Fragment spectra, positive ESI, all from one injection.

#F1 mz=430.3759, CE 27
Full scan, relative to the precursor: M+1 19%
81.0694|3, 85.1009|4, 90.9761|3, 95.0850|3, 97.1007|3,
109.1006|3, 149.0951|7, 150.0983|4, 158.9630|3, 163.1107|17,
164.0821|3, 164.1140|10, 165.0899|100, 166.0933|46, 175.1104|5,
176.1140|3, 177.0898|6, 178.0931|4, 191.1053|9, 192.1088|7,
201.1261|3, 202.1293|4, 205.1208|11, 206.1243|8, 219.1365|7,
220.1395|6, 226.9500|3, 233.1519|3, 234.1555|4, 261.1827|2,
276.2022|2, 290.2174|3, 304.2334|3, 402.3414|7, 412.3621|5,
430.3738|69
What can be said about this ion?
Composition C29H49O2+; not identified further. Class: Prenol lipids. What was isolated is the M+1 isotope of that ion. Confidence 0.97. Elutes at 10.3 min.

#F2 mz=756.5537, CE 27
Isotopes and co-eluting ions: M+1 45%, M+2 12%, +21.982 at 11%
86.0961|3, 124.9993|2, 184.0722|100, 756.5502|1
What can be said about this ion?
Ion C42H79NO8P+, likely [M+H]+ of C42H78NO8P; structure open. Class: Glycerophospholipids. Confidence 0.93. Elutes at 10.3 min.
Fragment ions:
  184.0722 C5H15NO4P+
  756.5502 precursor

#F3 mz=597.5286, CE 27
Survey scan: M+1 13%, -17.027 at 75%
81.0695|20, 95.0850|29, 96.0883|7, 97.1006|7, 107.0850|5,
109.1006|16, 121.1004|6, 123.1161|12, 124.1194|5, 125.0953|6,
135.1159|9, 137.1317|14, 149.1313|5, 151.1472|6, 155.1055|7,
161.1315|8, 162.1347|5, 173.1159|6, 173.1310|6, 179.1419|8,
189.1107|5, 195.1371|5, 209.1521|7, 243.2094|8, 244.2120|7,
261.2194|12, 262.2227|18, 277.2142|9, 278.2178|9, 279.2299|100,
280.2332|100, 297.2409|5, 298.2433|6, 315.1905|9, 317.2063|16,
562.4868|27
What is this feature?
Ion C36H70NO5+, likely [M+NH4]+ of C36H66O5; structure open. Class: Fatty Acyls. What was isolated is the M+1 isotope of that ion. Confidence 0.88. Elutes at 10.3 min.

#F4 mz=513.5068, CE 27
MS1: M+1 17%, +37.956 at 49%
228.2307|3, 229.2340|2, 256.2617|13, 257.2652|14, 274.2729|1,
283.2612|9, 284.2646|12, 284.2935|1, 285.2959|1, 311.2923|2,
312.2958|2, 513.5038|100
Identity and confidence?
Composition C32H66NO3+; not identified further. What was isolated is the M+1 isotope of that ion. Elutes at 10.4 min.

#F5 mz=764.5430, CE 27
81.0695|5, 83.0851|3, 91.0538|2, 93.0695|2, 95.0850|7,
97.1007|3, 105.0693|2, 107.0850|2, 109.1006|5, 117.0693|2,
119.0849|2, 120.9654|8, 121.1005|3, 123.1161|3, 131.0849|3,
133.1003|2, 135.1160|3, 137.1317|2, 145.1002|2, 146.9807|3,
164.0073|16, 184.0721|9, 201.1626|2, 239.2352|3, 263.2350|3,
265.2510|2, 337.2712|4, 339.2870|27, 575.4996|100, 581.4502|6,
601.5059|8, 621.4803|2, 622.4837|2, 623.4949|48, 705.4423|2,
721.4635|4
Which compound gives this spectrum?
Ion C40H79NO10P+, likely [M+NH4]+ of C40H75O10P; structure open. Class: Glycerophospholipids. A better scan would help confirm this. Confidence 0.90. The spectrum may be mixed. Elutes at 10.4 min.
Fragment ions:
  81.0695 C6H9+
  95.0850 C7H11+
  109.1006 C8H13+
  184.0721 C5H15NO4P+
  337.2712 C21H37O3+
  339.2870 C21H39O3+
  575.4996 C37H67O4+
  581.4502 C31H66O7P+
  623.4949 C34H72O7P+

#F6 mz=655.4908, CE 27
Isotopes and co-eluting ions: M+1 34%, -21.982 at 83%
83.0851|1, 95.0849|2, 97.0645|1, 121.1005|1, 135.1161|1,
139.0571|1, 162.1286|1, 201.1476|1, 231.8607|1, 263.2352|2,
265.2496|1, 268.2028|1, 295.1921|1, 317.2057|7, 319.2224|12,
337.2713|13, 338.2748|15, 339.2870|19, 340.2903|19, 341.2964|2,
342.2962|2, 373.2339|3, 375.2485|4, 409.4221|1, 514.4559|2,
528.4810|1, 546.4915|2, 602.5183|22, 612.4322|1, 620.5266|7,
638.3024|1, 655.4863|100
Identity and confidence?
Ion formula probably C39H68NaO6+. A better scan would help confirm this. Elutes at 10.4 min.

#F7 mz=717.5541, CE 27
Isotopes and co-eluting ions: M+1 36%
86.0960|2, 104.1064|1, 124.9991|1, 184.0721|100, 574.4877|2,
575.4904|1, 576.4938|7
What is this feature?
Ion C39H78N2O7P+, likely [M+H]+ of C39H77N2O7P; structure open. Confidence 0.89. Elutes at 10.4 min.
Fragment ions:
  184.0721 C5H15NO4P+
  576.4938 C36H66NO4+

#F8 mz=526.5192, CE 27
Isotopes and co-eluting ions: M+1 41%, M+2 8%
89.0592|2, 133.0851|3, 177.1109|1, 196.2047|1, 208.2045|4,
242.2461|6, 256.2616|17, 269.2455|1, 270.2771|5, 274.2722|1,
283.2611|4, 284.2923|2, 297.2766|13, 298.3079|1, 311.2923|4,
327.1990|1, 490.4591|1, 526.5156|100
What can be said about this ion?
Ion formula probably C33H68NO3+. Confidence 0.77. Elutes at 10.4 min.
Fragment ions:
  196.2047 C13H26N+
  208.2045 C14H26N+
  242.2461 C15H32NO+
  256.2616 C16H34NO+
  269.2455 C17H33O2+
  270.2771 C17H36NO+
  283.2611 C18H35O2+
  284.2923 C18H38NO+
  297.2766 C19H37O2+
  298.3079 C19H40NO+
  311.2923 C20H39O2+
  526.5156 precursor

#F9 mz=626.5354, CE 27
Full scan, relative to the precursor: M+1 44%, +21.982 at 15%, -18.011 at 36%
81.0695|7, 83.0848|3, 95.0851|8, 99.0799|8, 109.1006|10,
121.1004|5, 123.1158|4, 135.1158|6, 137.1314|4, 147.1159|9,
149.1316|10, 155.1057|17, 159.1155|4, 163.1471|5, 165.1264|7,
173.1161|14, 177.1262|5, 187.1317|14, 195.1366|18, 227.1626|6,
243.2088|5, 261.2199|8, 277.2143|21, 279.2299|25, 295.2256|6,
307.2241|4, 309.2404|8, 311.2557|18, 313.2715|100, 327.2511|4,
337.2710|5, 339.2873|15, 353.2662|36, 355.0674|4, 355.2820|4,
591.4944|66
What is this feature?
Ion formula probably C37H72NO6+. Elutes at 10.4 min.
Fragment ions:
  81.0695 C6H9+
  95.0851 C7H11+
  99.0799 C6H11O+
  109.1006 C8H13+
  121.1004 C9H13+
  123.1158 C9H15+
  135.1158 C10H15+
  147.1159 C11H15+
  149.1316 C11H17+
  155.1057 C9H15O2+
  159.1155 C12H15+
  163.1471 C12H19+
  165.1264 C11H17O+
  173.1161 C9H17O3+
  177.1262 C12H17O+
  187.1317 C10H19O3+
  195.1366 C12H19O2+
  227.1626 C13H23O3+
  243.2088 C18H27+
  261.2199 C18H29O+
  277.2143 C18H29O2+
  279.2299 C18H31O2+
  295.2256 C18H31O3+
  309.2404 C19H33O3+
  311.2557 C19H35O3+
  313.2715 C19H37O3+
  327.2511 C19H35O4+
  337.2710 C21H37O3+
  339.2873 C21H39O3+
  353.2662 C21H37O4+
  355.2820 C21H39O4+
  591.4944 C37H67O5+

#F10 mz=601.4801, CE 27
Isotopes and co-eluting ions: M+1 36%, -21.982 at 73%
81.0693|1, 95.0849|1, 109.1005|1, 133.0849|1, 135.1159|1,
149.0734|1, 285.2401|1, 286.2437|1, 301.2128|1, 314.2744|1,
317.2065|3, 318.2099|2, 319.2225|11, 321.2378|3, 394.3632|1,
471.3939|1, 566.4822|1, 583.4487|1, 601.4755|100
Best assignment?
Ion C36H66NaO5+, likely [M+Na]+ of C36H66O5; structure open. Another ion of the same compound would help confirm this. Confidence 0.74. Elutes at 10.4 min.
Fragment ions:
  81.0693 C6H9+
  95.0849 C7H11+
  109.1005 C8H13+
  135.1159 C10H15+
  285.2401 C17H33O3+
  301.2128 C18H30NaO2+
  317.2065 C18H30NaO3+
  319.2225 C18H32NaO3+
  321.2378 C18H34NaO3+
  601.4755 precursor

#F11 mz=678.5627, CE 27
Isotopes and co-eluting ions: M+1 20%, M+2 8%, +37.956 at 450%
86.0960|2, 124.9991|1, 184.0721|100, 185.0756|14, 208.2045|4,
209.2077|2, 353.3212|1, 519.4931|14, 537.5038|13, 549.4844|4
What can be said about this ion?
Likely the lipid SM 32:0;O2 (C37H77N2O6P, [M+H]+). What was isolated is the M+1 isotope of that ion. Confidence 0.86. Elutes at 10.4 min.

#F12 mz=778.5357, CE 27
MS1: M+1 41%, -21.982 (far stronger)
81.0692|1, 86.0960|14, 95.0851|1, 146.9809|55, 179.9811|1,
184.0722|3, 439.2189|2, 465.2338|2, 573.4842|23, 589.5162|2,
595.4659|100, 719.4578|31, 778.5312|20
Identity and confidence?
Ion formula probably C42H78NNaO8P+. Class: Glycerophospholipids. Confidence 0.51. Elutes at 10.4 min.
Fragment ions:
  86.0960 C5H12N+
  146.9809 C2H5NaO4P+
  719.4578 C39H69NaO8P+
  778.5312 precursor

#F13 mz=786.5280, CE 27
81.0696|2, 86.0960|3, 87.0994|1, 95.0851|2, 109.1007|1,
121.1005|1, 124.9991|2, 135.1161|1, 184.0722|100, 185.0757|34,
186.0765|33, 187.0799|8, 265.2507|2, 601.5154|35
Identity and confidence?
Likely the lipid PS 36:3 (C42H76NO10P, [M+H]+). A better scan would help confirm this. Confidence 0.90. The spectrum may be mixed. Elutes at 10.4 min.
Fragment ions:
  184.0722 C5H15NO4P+
  601.5154 C39H69O4+

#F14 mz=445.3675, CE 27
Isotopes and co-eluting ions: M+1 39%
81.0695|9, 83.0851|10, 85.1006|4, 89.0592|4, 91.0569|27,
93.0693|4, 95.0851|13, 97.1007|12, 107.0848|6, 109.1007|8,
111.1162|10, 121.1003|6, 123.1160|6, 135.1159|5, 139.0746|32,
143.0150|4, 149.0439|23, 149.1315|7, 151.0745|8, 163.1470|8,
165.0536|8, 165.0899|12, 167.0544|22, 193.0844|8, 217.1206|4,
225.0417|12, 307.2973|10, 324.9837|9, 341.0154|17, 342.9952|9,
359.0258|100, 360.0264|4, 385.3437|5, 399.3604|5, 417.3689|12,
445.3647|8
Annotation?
Ion formula probably C29H49O3+. Much of the strong signal is not assigned to this ion. Elutes at 10.5 min.

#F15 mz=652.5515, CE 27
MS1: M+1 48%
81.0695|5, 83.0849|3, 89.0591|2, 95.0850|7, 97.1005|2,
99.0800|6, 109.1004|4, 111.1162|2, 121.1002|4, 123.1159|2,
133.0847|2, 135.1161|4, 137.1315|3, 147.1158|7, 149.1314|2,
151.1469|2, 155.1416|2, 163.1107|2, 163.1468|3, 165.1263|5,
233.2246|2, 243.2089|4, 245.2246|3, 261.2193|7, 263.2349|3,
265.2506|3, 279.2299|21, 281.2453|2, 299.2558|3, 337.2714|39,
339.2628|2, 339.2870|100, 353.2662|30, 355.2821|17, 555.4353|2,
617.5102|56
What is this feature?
Ion formula probably C39H74NO6+. Elutes at 10.5 min.
Fragment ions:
  81.0695 C6H9+
  95.0850 C7H11+
  99.0800 C6H11O+
  135.1161 C10H15+
  147.1158 C11H15+
  165.1263 C11H17O+
  261.2193 C18H29O+
  279.2299 C18H31O2+
  337.2714 C21H37O3+
  339.2870 C21H39O3+
  353.2662 C21H37O4+
  355.2821 C21H39O4+
  617.5102 C39H69O5+

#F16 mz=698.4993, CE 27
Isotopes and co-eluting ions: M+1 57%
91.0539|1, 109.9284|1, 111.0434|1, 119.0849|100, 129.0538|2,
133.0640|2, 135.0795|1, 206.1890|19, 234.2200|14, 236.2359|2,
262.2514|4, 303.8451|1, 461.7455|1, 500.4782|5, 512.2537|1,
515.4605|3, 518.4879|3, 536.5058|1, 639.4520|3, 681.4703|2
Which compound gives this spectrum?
Ion formula probably C42H68NO7+. A better scan would help confirm this. Confidence 0.71. Elutes at 10.5 min.
Fragment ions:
  119.0849 C9H11+
  206.1890 C14H24N+
  234.2200 C16H28N+
  500.4782 C34H62NO+
Chance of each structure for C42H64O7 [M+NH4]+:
  0.21 CCCCCCCCCCCCCCCCCC(=O)OCC(O)C1OC(c2ccc(C)c(C)c2)OC2COC(c3ccc(C)c(C)c3)OC21
  0.79 not listed

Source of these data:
Organism or sample type: Helicoverpa armigera
Instrument: Thermo Fusion Tribrid Orbitrap
This injection: method: positive mode; medium: artificial diet; treatment: artificial diet (control); time: late response (48 h); material: whole larvae; chromatography: Reversed phase; ACQUITY UPLC HSS T3 (100 x 2.1mm,1.8um)
Project: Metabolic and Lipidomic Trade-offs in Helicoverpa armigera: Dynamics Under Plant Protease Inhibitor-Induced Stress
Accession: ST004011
